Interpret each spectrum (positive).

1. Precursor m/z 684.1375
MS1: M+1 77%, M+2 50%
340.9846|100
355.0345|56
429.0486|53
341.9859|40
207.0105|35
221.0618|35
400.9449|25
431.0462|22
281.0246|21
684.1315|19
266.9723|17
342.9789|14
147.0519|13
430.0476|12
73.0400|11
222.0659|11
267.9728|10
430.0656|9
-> Unknown. Observed at 0.4 min. Energy setting: 15.

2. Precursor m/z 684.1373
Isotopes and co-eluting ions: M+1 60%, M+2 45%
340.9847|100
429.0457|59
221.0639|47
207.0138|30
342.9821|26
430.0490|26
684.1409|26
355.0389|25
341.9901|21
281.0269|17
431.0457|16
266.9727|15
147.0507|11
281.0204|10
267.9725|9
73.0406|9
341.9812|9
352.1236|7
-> No annotation. Observed at 0.8 min. Energy setting: 15.

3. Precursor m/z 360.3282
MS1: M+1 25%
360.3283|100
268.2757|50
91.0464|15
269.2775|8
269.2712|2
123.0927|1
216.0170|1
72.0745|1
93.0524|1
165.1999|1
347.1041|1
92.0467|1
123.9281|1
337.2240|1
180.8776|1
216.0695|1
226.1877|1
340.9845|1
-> Tentative formulas, best first: C24H42NO+, score 0.13. Observed at 4.1 min. Energy setting: 15.

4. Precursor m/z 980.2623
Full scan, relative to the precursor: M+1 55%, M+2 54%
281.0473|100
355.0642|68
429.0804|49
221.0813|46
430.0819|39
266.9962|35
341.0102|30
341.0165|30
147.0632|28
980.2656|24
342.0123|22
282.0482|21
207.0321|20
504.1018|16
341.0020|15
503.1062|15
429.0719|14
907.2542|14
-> Likely siloxane background ion. This scan alone may not settle the call. Observed at 6.5 min. Energy setting: 15.

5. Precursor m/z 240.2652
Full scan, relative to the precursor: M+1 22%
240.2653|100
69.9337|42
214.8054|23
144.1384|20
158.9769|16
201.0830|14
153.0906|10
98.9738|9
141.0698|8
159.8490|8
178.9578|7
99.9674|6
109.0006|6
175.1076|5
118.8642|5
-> Ion formula C16H34N+; adduct and structure open. May be an in-source fragment. Some main peaks are unassigned, so the spectrum may be mixed. Observed at 4.3 min. Energy setting: 15.

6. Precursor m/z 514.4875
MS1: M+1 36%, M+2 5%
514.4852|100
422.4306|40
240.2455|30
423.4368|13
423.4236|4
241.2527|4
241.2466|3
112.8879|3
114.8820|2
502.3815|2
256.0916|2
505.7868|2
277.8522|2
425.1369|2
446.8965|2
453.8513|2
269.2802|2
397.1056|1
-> Tentative formulas, best first: C31H64NO4+, score 0.16. Observed at 0.6 min. Energy setting: 15.

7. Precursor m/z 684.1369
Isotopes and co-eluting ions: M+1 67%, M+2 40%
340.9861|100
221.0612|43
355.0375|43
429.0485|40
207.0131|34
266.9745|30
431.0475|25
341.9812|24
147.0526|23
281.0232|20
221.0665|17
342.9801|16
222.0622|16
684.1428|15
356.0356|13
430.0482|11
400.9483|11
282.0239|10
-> Tentative formulas, best first: C28H30NO19+, score 0.29; C32H30NO14S+, score 0.19. Observed at 2.9 min. Energy setting: 15.

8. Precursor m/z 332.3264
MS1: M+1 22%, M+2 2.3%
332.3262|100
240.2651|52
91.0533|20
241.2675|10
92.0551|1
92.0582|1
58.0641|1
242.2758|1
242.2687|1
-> [M]+ of C23H42N; probably Benzyl-dimethyl-tetradecylammonium, CCCCCCCCCCCCCC[N+](C)(C)Cc1ccccc1 or a near isomer. Likely class: Benzene and substituted derivatives. This scan alone may not settle the call. Observed at 4.4 min. Energy setting: 15.
Candidates for C23H42N [M]+, with the chance of each: Benzyl-dimethyl-tetradecylammonium, CCCCCCCCCCCCCC[N+](C)(C)Cc1ccccc1 (0.89) | none of these (0.11)

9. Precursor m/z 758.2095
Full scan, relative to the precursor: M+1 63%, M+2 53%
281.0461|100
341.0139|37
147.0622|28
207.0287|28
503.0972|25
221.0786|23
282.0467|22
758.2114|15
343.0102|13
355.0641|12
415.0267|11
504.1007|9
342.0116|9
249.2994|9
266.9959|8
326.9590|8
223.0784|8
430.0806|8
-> Likely siloxane background ion. Observed at 7.2 min. Energy setting: 15.

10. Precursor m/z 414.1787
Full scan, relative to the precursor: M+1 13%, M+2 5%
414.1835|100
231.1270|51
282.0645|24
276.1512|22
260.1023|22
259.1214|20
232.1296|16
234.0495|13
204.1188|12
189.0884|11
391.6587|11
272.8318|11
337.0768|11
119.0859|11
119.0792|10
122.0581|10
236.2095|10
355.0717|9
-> Unknown. Observed at 9.3 min. Energy setting: 15.

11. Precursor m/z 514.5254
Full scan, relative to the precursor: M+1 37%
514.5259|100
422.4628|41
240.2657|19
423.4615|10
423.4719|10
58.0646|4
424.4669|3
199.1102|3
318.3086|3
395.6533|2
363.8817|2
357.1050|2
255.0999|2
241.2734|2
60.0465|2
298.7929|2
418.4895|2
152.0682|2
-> Neutral losses: C3H9NO2 to 423.4615. Observed at 15.5 min. Energy setting: 15.

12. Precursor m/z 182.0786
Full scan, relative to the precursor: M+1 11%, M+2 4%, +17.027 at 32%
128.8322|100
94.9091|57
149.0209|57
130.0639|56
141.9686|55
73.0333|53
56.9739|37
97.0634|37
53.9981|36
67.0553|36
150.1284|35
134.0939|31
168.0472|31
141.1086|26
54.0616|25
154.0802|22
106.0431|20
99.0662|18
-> No confident match or formula. Observed at 8.3 min. Energy setting: 15.

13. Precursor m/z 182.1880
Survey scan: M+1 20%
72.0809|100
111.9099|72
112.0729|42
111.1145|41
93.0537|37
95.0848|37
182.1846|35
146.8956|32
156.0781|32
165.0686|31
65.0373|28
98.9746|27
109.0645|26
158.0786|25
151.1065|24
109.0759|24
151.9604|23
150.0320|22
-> No confident match or formula. Observed at 6.5 min. Energy setting: 15.

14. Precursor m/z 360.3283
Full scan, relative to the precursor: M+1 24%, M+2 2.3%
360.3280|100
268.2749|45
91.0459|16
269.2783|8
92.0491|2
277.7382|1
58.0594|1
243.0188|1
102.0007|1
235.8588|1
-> Tentative formulas, best first: C21H46NOS+, score 0.12. Observed at 2.3 min. Energy setting: 15.

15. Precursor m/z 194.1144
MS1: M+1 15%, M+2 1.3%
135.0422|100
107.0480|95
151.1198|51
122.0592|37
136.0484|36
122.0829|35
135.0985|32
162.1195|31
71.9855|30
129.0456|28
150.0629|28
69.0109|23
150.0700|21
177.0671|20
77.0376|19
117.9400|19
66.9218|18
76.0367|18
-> Neutral losses: C3H9N to 135.0422. Observed at 7.1 min. Energy setting: 15.

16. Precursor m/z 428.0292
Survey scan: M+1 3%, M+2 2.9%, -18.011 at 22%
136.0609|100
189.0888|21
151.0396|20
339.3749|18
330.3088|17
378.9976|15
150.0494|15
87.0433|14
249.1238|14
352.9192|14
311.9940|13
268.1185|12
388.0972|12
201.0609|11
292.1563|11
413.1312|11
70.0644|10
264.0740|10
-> Unassigned. Observed at 10.0 min. Energy setting: 15.

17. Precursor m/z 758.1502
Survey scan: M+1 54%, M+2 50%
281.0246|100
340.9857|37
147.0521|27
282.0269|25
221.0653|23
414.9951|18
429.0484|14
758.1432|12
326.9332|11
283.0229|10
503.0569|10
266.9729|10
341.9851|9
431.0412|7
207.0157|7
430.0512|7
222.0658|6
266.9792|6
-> Tentative formulas, best first: C34H32NO19+, score 0.24; C41H28NO14+, score 0.15. Observed at 3.8 min. Energy setting: 15.

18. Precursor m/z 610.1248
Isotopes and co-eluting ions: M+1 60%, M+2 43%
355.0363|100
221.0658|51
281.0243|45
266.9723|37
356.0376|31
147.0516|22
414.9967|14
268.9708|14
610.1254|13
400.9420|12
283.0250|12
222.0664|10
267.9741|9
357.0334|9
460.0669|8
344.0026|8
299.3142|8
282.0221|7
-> Tentative formulas, best first: C26H28NO14S+, score 0.14. Observed at 2.3 min. Energy setting: 15.

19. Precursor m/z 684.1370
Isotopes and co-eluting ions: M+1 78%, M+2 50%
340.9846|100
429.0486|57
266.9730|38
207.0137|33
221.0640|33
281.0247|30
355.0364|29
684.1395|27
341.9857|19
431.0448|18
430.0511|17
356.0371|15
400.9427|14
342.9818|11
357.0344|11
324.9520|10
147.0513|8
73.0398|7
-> No confident match or formula. Observed at 2.0 min. Energy setting: 15.

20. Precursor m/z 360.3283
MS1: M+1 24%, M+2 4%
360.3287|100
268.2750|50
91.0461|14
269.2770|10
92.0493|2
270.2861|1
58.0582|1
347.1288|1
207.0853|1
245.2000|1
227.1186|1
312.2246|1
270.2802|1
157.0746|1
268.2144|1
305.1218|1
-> Tentative formulas, best first: C24H42NO+, score 0.17; C21H46NOS+, score 0.11. Observed at 0.9 min. Energy setting: 15.

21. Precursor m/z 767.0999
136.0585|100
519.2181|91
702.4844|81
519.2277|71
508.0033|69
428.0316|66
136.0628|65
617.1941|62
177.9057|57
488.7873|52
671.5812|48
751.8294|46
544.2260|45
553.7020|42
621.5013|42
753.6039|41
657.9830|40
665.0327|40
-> Likely multiply charged ion. Another ion of the same compound would help confirm this. The spectrum may be mixed. Observed at 14.3 min. Energy setting: 15.

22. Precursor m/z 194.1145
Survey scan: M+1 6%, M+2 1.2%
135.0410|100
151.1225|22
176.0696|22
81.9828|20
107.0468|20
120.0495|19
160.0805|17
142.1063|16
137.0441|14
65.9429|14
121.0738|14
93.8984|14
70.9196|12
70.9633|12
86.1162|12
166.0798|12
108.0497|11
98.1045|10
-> Neutral losses: C3H9N to 135.0410. Observed at 6.7 min. Energy setting: 15.

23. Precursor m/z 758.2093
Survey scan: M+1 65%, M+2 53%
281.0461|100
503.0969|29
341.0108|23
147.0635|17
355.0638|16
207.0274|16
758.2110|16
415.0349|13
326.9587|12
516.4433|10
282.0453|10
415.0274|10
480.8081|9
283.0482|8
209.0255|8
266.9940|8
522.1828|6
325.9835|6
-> Likely siloxane background ion. This scan alone may not settle the call. Observed at 9.9 min. Energy setting: 15.

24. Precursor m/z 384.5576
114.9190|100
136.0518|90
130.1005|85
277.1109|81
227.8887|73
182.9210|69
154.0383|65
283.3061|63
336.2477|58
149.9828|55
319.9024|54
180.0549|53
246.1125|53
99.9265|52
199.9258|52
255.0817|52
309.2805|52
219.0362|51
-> Likely multiply charged ion. Another ion of the same compound would help confirm this. Observed at 9.7 min. Energy setting: 15.

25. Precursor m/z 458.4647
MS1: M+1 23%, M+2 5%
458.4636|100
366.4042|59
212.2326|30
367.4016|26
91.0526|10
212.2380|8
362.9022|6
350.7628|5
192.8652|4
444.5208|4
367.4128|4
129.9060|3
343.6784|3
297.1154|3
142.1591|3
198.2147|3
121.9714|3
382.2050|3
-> Neutral losses: C3H9NO2 to 367.4016. Observed at 4.8 min. Energy setting: 15.

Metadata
Acquired on: Waters SYNAPT G2-S
